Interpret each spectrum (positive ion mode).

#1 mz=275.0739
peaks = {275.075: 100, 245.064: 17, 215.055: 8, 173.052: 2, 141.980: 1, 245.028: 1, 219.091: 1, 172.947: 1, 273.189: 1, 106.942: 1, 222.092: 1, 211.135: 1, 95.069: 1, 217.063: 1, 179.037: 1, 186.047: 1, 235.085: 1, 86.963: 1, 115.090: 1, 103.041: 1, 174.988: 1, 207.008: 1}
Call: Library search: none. No formula scored well. Losses from the precursor: CH2O to 245.064. Observed at 3.8 min.

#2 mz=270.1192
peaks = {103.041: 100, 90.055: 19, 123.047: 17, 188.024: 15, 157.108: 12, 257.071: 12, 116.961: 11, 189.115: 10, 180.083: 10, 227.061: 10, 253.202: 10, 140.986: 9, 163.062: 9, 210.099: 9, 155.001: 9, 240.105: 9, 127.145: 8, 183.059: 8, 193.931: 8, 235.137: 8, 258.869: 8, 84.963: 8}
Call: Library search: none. No formula scored well. Losses from the precursor: C6H12O6 to 90.055. Fragments with one fitting formula: 157.108 C6H13N4O+, 90.055 C3H8NO2+. Observed at 3.8 min.

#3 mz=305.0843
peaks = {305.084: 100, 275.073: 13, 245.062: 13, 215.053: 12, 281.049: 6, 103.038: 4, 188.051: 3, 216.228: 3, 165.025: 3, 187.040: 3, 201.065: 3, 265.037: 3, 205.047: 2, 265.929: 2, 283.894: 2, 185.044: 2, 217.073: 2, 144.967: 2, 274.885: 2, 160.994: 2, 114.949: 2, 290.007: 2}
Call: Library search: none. No formula scored well. Losses from the precursor: CH2O to 275.073. Observed at 4.0 min.

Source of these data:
Instrument: maXis 4G
Run type: blank
Data set: Nobel twin study blood plasma
Keywords: blood, serum, twins, NAFLD, Cirrhosis
Accession: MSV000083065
